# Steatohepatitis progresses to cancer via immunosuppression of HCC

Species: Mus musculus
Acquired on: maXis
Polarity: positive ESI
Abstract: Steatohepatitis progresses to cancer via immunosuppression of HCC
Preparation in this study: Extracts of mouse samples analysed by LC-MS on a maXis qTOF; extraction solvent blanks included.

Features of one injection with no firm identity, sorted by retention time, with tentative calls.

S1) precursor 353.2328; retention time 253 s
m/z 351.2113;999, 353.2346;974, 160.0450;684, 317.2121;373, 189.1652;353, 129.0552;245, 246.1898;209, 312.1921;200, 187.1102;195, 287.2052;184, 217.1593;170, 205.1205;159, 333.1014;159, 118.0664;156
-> Neutral losses: 2 H2O to 317.2121.

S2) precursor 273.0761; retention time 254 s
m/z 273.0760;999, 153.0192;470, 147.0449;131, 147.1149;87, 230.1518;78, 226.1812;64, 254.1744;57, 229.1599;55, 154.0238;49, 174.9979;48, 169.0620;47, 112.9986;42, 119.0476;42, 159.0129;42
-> [M+H]+ of C15H12O5; a weak lead is naringenin, O=C1CC(c2ccc(O)cc2)Oc2cc(O)cc(O)c21 or something close to it.
Peak formulas, by exact mass: 273.0760 = C15H13O5+ (precursor); 153.0192 = C7H5O4+; 147.0449 = C9H7O2+; 119.0476 = C8H7O+
Structure candidates for C15H12O5 [M+H]+, most likely first: naringenin, O=C1CC(c2ccc(O)cc2)Oc2cc(O)cc(O)c21: 10%; 5,7,3'-Trihydroxyflavanone, O=C1CC(c2cccc(O)c2)Oc2cc(O)cc(O)c21: 7%; Naringenin chalcone, O=C(C=Cc1ccc(O)cc1)c1c(O)cc(O)cc1O: 5%; not listed: 78%

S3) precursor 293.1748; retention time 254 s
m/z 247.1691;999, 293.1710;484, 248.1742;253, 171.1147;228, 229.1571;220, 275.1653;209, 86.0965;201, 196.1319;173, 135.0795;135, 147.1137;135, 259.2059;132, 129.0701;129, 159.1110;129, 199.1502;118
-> Neutral losses: H2O to 275.1653, CH2O2 to 247.1691, CH2O2 + H2O to 229.1571. By mass alone: 129.0701 C10H9+, 86.0965 C5H12N+. Often a marker: 86.0965 (leucine or isoleucine immonium); isomers are possible.

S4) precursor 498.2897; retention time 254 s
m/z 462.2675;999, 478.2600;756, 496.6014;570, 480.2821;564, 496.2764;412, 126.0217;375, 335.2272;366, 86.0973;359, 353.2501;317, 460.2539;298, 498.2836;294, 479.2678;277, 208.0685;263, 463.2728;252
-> [M+H-H2O]+ of C26H45NO7S; a weak lead is Taurocholic acid, CC(CCC(=O)NCCS(=O)(=O)O)C1CCC2C3C(O)CC4CC(O)CCC4(C)C3CC(O)C12C or something close to it. Class: Steroids and steroid derivatives.
Peak formulas, by exact mass: 498.2836 = C26H44NO6S+ (precursor); 480.2821 = C26H42NO5S+ (loss of H2O); 462.2675 = C26H40NO4S+ (loss of 2 H2O); 126.0217 = C2H8NO3S+; 86.0973 = C5H12N+

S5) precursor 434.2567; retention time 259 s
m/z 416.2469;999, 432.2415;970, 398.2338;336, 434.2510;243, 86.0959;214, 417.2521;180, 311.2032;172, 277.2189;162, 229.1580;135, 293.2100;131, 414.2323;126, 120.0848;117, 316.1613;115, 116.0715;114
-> Neutral losses: H2O to 416.2469, 2 H2O to 398.2338. Formula candidates: C21H40NO6S+ 0.58. If right, neutral C21H39NO6S, [M+H]+. If C21H40NO6S+: peaks explained: 416.2469 C21H38NO5S+, 398.2338 C21H36NO4S+, 311.2032 C18H31O2S+, 293.2100 C18H29O3+, 277.2189 C15H33O2S+, 229.1580 C16H21O+, 120.0848 C5H14NS+, 116.0715 C5H10NO2+, 86.0959 C5H12N+.

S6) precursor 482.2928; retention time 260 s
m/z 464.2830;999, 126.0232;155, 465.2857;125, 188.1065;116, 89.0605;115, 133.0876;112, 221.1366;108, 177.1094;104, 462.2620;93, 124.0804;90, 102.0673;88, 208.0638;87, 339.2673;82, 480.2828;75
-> Ion formula probably C26H44NO5S+. This ion alone may not settle the call.
Peak formulas, by exact mass: 464.2830 = C26H42NO4S+ (loss of H2O); 339.2673 = C24H35O+; 208.0638 = C7H14NO4S+; 188.1065 = C12H14NO+; 126.0232 = C2H8NO3S+

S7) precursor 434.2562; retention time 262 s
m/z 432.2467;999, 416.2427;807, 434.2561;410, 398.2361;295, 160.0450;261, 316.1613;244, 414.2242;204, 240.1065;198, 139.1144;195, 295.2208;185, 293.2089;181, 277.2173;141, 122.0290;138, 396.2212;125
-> Neutral losses: H2O to 416.2427, 2 H2O to 398.2361.

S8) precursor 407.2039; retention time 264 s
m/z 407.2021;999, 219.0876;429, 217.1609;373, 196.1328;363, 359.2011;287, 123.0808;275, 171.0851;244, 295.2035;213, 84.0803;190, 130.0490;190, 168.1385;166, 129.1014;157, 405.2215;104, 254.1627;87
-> Ion C18H35N2O4S2+, likely [M+H]+ of C18H34N2O4S2; structure open. Class: Carboxylic acids and derivatives. A better scan would help confirm this.
Peak formulas, by exact mass: 407.2021 = C18H35N2O4S2+ (precursor); 359.2011 = C17H31N2O4S+ (loss of CH4S); 219.0876 = C10H19OS2+; 217.1609 = C12H25OS+; 196.1328 = C11H18NO2+; 171.0851 = C9H15OS+; 168.1385 = C10H18NO+; 130.0490 = C5H8NO3+; 129.1014 = C6H13N2O+; 123.0808 = C8H11O+; 84.0803 = C5H10N+
Structure candidates for C18H34N2O4S2 [M+H]+, most likely first: CSCCC(CCCCC(=O)NCCCCC(NC(C)=O)C(=O)O)SC (in silico): 10%; not listed: 90%

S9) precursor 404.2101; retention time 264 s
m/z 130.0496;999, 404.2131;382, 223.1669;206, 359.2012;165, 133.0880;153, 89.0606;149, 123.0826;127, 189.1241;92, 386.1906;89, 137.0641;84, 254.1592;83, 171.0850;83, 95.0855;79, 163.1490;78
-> Ion formula probably C19H34NO6S+. A better scan would help confirm this.
Peak formulas, by exact mass: 404.2131 = C19H34NO6S+ (precursor); 223.1669 = C14H23O2+; 171.0850 = C9H15OS+; 163.1490 = C12H19+; 137.0641 = C5H13O2S+; 130.0496 = C5H8NO3+; 95.0855 = C7H11+; 89.0606 = C4H9O2+

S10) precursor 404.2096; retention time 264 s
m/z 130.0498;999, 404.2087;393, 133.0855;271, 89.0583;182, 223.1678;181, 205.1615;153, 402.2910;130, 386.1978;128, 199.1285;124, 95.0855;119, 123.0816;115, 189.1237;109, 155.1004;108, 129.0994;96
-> Ion formula probably C19H34NO6S+.
Peak formulas, by exact mass: 404.2087 = C19H34NO6S+ (precursor); 386.1978 = C19H32NO5S+ (loss of H2O); 223.1678 = C14H23O2+; 205.1615 = C11H25OS+; 133.0855 = C6H13O3+; 130.0498 = C5H8NO3+; 123.0816 = C8H11O+; 95.0855 = C7H11+; 89.0583 = C4H9O2+

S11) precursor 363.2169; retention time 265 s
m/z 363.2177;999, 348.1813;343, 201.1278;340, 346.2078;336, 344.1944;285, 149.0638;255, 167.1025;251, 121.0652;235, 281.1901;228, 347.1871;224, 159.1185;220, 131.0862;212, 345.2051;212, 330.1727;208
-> Ion formula probably C21H31O5+. Much of the strong signal is not assigned to this ion.

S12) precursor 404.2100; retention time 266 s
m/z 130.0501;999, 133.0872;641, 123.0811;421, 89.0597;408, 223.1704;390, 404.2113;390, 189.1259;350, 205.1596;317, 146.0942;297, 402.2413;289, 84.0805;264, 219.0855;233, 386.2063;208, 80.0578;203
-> Ion formula probably C19H34NO6S+. A better scan would help confirm this.
Peak formulas, by exact mass: 404.2113 = C19H34NO6S+ (precursor); 223.1704 = C14H23O2+; 205.1596 = C14H21O+; 189.1259 = C13H17O+; 133.0872 = C6H13O3+; 130.0501 = C5H8NO3+; 123.0811 = C8H11O+; 89.0597 = C4H9O2+; 84.0805 = C5H10N+

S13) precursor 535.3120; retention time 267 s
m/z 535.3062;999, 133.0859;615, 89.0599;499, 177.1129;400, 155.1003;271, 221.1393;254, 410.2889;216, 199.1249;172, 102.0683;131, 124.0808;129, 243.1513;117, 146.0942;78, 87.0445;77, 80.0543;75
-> By mass alone: 89.0599 C4H9O2+, 87.0445 C4H7O2+. Often a marker: 89.0599 (polyethylene glycol unit); isomers are possible.

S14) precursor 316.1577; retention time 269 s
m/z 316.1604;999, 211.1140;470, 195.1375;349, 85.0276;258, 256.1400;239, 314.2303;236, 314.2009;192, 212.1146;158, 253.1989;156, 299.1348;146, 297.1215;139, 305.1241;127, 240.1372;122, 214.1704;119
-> Not annotated.

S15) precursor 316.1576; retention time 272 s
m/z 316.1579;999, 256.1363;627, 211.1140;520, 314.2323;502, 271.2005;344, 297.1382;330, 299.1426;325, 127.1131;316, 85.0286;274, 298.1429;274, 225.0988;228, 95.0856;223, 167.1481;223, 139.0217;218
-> Neutral losses: C2H4O2 to 256.1363. By mass alone: 127.1131 C8H15O+, 95.0856 C7H11+, 85.0286 C4H5O2+.

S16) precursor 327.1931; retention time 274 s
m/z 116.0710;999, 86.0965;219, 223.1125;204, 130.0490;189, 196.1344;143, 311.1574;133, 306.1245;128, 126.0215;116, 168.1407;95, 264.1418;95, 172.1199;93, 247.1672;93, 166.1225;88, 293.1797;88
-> Ion C16H27N2O5+, likely [M+H]+ of C16H26N2O5; structure open. A better scan would help confirm this.
Peak formulas, by exact mass: 311.1574 = C15H23N2O5+ (loss of CH4); 196.1344 = C11H18NO2+; 166.1225 = C10H16NO+; 130.0490 = C5H8NO3+; 116.0710 = C5H10NO2+; 86.0965 = C5H12N+

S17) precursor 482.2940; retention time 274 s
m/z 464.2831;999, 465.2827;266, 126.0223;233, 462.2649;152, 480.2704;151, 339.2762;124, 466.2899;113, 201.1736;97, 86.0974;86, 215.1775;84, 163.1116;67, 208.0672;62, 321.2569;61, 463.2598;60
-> Ion formula probably C26H44NO5S+. This ion alone may not settle the call.
Peak formulas, by exact mass: 464.2831 = C26H42NO4S+ (loss of H2O); 321.2569 = C24H33+; 215.1775 = C16H23+; 163.1116 = C11H15O+; 126.0223 = C2H8NO3S+; 86.0974 = C5H12N+

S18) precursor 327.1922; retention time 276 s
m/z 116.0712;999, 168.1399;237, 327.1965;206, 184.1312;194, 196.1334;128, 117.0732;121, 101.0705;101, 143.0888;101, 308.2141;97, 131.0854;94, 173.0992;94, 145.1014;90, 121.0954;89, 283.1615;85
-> Ion C16H27N2O5+, likely [M+H]+ of C16H26N2O5; structure open. A better scan would help confirm this.
Peak formulas, by exact mass: 196.1334 = C11H18NO2+; 184.1312 = C10H18NO2+; 145.1014 = C11H13+; 131.0854 = C10H11+; 121.0954 = C4H13N2O2+; 116.0712 = C5H10NO2+; 101.0705 = C4H9N2O+

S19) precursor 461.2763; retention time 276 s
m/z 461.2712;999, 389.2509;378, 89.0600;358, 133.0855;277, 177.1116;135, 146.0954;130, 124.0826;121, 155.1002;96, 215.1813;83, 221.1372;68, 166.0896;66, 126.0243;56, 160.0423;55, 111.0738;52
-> By mass alone: 89.0600 C4H9O2+. Often a marker: 89.0600 (polyethylene glycol unit); isomers are possible.

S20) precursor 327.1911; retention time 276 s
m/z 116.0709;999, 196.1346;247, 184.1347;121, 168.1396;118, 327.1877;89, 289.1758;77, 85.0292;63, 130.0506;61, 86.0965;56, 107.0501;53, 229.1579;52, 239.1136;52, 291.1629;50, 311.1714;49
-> Ion C16H27N2O5+, likely [M+H]+ of C16H26N2O5; structure open. A better scan would help confirm this.
Peak formulas, by exact mass: 327.1877 = C16H27N2O5+ (precursor); 289.1758 = C13H25N2O5+ (loss of C3H2); 196.1346 = C11H18NO2+; 184.1347 = C10H18NO2+; 168.1396 = C10H18NO+; 130.0506 = C5H8NO3+; 116.0709 = C5H10NO2+; 107.0501 = C7H7O+; 86.0965 = C5H12N+; 85.0292 = C4H5O2+

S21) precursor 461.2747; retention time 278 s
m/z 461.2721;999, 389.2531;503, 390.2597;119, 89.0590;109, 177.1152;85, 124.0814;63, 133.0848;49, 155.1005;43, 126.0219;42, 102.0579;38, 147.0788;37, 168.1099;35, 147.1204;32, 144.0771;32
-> By mass alone: 89.0590 C4H9O2+. Often a marker: 89.0590 (polyethylene glycol unit); isomers are possible.

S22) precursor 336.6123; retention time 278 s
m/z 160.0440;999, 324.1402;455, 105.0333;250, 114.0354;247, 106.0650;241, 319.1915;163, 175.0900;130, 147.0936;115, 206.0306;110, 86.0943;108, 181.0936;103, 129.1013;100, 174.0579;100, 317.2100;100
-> Unassigned.

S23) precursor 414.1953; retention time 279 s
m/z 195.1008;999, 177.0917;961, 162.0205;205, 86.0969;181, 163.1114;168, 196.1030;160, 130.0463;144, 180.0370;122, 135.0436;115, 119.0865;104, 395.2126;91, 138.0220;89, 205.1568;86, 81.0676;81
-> By mass alone: 86.0969 C5H12N+. Often a marker: 86.0969 (leucine or isoleucine immonium); isomers are possible.

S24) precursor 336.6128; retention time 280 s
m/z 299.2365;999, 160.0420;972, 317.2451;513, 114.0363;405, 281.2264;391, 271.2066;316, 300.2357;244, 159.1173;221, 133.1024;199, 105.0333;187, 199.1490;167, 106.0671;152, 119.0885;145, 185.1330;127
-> No annotation.

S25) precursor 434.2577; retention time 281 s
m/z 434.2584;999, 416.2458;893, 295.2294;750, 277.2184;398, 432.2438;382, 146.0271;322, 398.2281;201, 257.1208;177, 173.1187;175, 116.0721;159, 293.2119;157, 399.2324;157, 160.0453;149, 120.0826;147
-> Neutral losses: H2O to 416.2458. By mass alone: 116.0721 C5H10NO2+.

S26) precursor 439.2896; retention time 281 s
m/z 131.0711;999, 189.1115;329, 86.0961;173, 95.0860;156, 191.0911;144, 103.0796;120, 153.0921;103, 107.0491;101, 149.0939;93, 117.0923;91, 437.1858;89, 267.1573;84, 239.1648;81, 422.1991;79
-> By mass alone: 117.0923 C6H13O2+, 95.0860 C7H11+, 86.0961 C5H12N+. Often a marker: 86.0961 (leucine or isoleucine immonium); isomers are possible.

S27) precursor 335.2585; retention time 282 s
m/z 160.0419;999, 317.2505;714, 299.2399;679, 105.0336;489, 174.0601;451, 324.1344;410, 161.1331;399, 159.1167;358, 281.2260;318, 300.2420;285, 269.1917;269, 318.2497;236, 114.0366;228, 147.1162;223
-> Ion formula probably C21H35O3+. Much of the strong signal is not assigned to this ion.

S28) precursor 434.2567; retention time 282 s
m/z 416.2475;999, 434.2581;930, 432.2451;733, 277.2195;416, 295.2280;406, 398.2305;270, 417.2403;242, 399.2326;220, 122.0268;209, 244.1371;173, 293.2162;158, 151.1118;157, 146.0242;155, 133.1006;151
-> Neutral losses: H2O to 416.2475.

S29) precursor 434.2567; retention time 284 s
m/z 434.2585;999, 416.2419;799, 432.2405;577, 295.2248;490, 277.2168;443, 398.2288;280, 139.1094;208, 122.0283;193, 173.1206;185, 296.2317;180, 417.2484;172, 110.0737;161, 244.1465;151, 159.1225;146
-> Ion formula probably C21H40NO6S+. The call may need more than this one scan.
Peak formulas, by exact mass: 434.2585 = C21H40NO6S+ (precursor); 416.2419 = C21H38NO5S+ (loss of H2O); 295.2248 = C18H31O3+; 122.0283 = C3H8NO2S+
